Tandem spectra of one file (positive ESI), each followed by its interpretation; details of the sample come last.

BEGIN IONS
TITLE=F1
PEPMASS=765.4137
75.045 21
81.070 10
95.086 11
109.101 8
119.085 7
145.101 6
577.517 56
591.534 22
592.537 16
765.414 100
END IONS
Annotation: By mass alone: 145.101 C11H13+, 119.085 C9H11+, 109.101 C8H13+, 95.086 C7H11+, 81.070 C6H9+, 75.045 C3H7O2+. No formula scored well. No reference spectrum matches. It comes off at 1056 s.

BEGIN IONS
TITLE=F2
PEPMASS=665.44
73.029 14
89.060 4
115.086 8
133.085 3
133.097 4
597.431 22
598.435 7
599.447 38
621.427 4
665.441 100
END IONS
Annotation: By mass alone: 133.097 C5H13N2O2+, 115.086 C5H11N2O+, 89.060 C4H9O2+, 73.029 C3H5O2+. No formula scored well. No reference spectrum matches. It comes off at 1053 s.

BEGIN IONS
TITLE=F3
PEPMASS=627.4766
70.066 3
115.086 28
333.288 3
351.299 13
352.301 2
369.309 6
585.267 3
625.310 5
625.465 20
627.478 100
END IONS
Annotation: By mass alone: 115.086 C5H11N2O+, 70.066 C4H8N+. No formula scored well. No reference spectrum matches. It comes off at 1039 s.

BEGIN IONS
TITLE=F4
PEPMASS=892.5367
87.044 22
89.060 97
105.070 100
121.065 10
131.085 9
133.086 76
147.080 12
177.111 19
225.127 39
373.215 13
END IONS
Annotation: By mass alone: 105.070 C8H9+, 89.060 C4H9O2+, 87.044 C4H7O2+. No formula scored well. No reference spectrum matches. It comes off at 1051 s.

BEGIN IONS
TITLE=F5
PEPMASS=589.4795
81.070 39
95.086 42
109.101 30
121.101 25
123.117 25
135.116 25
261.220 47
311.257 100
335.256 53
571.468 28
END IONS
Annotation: By mass alone: 123.117 C9H15+, 121.101 C9H13+, 109.101 C8H13+, 95.086 C7H11+, 81.070 C6H9+. No formula scored well. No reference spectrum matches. It comes off at 1047 s.

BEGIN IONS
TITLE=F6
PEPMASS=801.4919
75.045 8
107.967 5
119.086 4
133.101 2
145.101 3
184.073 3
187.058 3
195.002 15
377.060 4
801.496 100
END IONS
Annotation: By mass alone: 133.101 C10H13+, 119.086 C9H11+, 75.045 C3H7O2+. No formula scored well. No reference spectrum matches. It comes off at 1056 s.

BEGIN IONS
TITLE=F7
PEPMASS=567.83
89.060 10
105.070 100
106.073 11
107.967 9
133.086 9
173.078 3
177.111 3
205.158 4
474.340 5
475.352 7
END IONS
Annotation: By mass alone: 105.070 C8H9+, 89.060 C4H9O2+. No formula scored well. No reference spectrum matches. It comes off at 1034 s.

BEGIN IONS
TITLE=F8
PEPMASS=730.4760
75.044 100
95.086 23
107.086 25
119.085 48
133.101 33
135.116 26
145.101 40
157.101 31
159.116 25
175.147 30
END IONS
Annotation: By mass alone: 133.101 C10H13+, 119.085 C9H11+, 107.086 C8H11+, 95.086 C7H11+, 75.044 C3H7O2+. No formula scored well. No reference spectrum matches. It comes off at 1056 s.

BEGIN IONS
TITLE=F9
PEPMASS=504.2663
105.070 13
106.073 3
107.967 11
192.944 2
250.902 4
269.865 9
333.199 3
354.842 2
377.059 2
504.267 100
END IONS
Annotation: By mass alone: 105.070 C8H9+. No formula scored well. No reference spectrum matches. It comes off at 1045 s.

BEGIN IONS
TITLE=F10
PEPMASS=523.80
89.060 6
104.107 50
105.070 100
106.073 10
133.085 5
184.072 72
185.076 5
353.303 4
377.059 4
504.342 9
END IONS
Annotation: By mass alone: 105.070 C8H9+, 104.107 C5H14NO+, 89.060 C4H9O2+. No formula scored well. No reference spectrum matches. It comes off at 1040 s.

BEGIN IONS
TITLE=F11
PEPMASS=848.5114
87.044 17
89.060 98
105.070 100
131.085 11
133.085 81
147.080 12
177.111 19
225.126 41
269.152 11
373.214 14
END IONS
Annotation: By mass alone: 105.070 C8H9+, 89.060 C4H9O2+, 87.044 C4H7O2+. No formula scored well. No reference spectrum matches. It comes off at 1055 s.

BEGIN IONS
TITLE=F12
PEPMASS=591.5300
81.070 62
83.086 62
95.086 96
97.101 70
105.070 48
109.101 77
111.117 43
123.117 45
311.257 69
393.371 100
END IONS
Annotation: By mass alone: 123.117 C9H15+, 111.117 C8H15+, 109.101 C8H13+, 105.070 C8H9+, 97.101 C7H13+, 95.086 C7H11+, 83.086 C6H11+, 81.070 C6H9+. No formula scored well. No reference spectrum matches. It comes off at 1026 s.

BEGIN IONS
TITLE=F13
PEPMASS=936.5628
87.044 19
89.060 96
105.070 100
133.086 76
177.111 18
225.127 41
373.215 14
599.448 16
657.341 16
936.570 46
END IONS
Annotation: By mass alone: 105.070 C8H9+, 89.060 C4H9O2+, 87.044 C4H7O2+. No formula scored well. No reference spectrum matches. It comes off at 1049 s.

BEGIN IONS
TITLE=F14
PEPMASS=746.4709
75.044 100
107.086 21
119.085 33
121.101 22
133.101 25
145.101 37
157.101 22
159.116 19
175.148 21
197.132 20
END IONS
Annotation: By mass alone: 133.101 C10H13+, 121.101 C9H13+, 119.085 C9H11+, 107.086 C8H11+, 75.044 C3H7O2+. No formula scored well. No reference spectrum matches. It comes off at 1058 s.

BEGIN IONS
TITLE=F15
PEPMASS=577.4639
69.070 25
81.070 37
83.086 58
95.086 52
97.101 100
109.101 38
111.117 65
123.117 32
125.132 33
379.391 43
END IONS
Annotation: By mass alone: 125.132 C9H17+, 123.117 C9H15+, 111.117 C8H15+, 109.101 C8H13+, 97.101 C7H13+, 95.086 C7H11+, 83.086 C6H11+, 81.070 C6H9+, 69.070 C5H9+. No formula scored well. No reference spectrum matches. It comes off at 1038 s.

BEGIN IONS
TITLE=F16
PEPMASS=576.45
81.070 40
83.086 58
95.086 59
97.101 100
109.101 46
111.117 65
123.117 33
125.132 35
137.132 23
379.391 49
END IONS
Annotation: By mass alone: 125.132 C9H17+, 123.117 C9H15+, 111.117 C8H15+, 109.101 C8H13+, 97.101 C7H13+, 95.086 C7H11+, 83.086 C6H11+, 81.070 C6H9+. No formula scored well. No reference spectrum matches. It comes off at 1023 s.

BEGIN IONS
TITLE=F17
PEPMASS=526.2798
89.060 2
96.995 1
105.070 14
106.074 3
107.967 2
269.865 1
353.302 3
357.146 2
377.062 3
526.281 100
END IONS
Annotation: By mass alone: 105.070 C8H9+, 89.060 C4H9O2+. No formula scored well. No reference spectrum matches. It comes off at 1042 s.

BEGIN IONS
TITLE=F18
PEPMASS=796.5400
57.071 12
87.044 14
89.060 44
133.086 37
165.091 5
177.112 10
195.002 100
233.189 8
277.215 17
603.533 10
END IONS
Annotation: By mass alone: 89.060 C4H9O2+, 87.044 C4H7O2+, 57.071 C4H9+. No formula scored well. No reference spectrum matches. It comes off at 1051 s.

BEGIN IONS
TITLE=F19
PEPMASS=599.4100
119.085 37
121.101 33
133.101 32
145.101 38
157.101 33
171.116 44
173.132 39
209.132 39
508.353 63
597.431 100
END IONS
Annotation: By mass alone: 173.132 C13H17+, 133.101 C10H13+, 121.101 C9H13+, 119.085 C9H11+. No formula scored well. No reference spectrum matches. It comes off at 1058 s.

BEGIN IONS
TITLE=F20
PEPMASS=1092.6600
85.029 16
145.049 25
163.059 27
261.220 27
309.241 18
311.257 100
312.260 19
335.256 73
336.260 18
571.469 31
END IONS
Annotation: By mass alone: 85.029 C4H5O2+. No formula scored well. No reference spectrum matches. It comes off at 1057 s.

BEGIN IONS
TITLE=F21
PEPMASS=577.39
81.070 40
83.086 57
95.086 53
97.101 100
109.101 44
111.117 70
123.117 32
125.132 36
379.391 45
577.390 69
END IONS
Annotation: By mass alone: 125.132 C9H17+, 123.117 C9H15+, 111.117 C8H15+, 109.101 C8H13+, 97.101 C7H13+, 95.086 C7H11+, 83.086 C6H11+, 81.070 C6H9+. No formula scored well. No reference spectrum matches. It comes off at 1059 s.

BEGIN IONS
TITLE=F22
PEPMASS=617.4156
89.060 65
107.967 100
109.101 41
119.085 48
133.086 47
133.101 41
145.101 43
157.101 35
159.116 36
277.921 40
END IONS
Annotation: By mass alone: 119.085 C9H11+, 109.101 C8H13+, 89.060 C4H9O2+. No formula scored well. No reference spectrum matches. It comes off at 1057 s.

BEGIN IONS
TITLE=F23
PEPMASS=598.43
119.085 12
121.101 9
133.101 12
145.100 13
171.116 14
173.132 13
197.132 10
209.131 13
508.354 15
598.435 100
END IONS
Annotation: By mass alone: 121.101 C9H13+, 119.085 C9H11+. No formula scored well. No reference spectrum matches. It comes off at 1057 s.

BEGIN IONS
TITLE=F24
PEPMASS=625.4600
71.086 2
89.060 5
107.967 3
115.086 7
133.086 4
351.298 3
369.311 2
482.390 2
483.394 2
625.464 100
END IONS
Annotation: By mass alone: 115.086 C5H11N2O+, 89.060 C4H9O2+, 71.086 C5H11+. No formula scored well. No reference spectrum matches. It comes off at 1031 s.

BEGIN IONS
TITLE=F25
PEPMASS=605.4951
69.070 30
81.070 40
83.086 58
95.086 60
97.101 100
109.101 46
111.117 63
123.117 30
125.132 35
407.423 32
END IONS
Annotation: By mass alone: 125.132 C9H17+, 123.117 C9H15+, 111.117 C8H15+, 109.101 C8H13+, 97.101 C7H13+, 95.086 C7H11+, 83.086 C6H11+, 81.070 C6H9+, 69.070 C5H9+. No formula scored well. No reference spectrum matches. It comes off at 1032 s.

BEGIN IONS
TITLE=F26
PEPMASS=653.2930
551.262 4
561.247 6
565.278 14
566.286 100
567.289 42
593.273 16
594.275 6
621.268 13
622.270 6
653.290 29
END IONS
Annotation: No formula scored well. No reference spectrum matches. It comes off at 1039 s.

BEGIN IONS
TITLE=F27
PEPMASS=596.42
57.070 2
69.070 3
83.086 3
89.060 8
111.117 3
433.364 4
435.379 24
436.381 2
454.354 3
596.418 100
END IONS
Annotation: By mass alone: 111.117 C8H15+, 89.060 C4H9O2+, 83.086 C6H11+, 69.070 C5H9+, 57.070 C4H9+. No formula scored well. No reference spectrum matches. It comes off at 1028 s.

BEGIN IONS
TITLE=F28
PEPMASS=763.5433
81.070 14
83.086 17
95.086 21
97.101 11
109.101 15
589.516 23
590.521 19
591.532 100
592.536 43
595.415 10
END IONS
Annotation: By mass alone: 109.101 C8H13+, 97.101 C7H13+, 95.086 C7H11+, 83.086 C6H11+, 81.070 C6H9+. No formula scored well. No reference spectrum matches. It comes off at 1026 s.

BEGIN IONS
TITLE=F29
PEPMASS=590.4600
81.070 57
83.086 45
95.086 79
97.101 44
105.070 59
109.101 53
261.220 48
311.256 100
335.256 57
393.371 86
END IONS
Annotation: By mass alone: 109.101 C8H13+, 105.070 C8H9+, 97.101 C7H13+, 95.086 C7H11+, 83.086 C6H11+, 81.070 C6H9+. No formula scored well. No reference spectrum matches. It comes off at 1026 s.

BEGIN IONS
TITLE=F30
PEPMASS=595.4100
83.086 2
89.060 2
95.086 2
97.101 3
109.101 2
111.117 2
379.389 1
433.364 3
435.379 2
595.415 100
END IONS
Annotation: By mass alone: 111.117 C8H15+, 109.101 C8H13+, 97.101 C7H13+, 95.086 C7H11+, 89.060 C4H9O2+, 83.086 C6H11+. No formula scored well. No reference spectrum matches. It comes off at 1019 s.

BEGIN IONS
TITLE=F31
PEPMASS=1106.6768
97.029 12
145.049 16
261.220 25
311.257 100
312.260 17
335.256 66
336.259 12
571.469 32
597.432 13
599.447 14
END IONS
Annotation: By mass alone: 97.029 C5H5O2+. No formula scored well. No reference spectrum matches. It comes off at 1020 s.

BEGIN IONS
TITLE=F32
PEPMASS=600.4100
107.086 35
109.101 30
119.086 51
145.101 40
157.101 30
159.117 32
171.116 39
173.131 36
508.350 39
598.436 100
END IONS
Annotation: By mass alone: 159.117 C12H15+, 145.101 C11H13+, 119.086 C9H11+, 109.101 C8H13+, 107.086 C8H11+. No formula scored well. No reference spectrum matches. It comes off at 1056 s.

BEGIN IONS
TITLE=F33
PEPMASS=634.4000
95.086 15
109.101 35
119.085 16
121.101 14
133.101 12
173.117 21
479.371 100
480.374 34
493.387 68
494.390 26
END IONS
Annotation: By mass alone: 133.101 C10H13+, 121.101 C9H13+, 119.085 C9H11+, 109.101 C8H13+, 95.086 C7H11+. No formula scored well. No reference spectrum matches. It comes off at 1057 s.

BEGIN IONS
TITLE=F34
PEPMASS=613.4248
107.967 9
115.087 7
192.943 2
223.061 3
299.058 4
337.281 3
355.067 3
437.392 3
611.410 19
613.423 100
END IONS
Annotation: By mass alone: 115.087 C5H11N2O+. No formula scored well. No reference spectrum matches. It comes off at 1037 s.

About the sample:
Species: Nostoc punctiforme
Mass spectrometer: Q Exactive
Preparation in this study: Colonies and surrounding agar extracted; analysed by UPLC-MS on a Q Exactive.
Run details: strain: ATCC 29133 (PCC 73102); genotype: pks2 knockout; extract: agar surrounding colonies
Study: Nostoc punctiforme ATCC 29133
MassIVE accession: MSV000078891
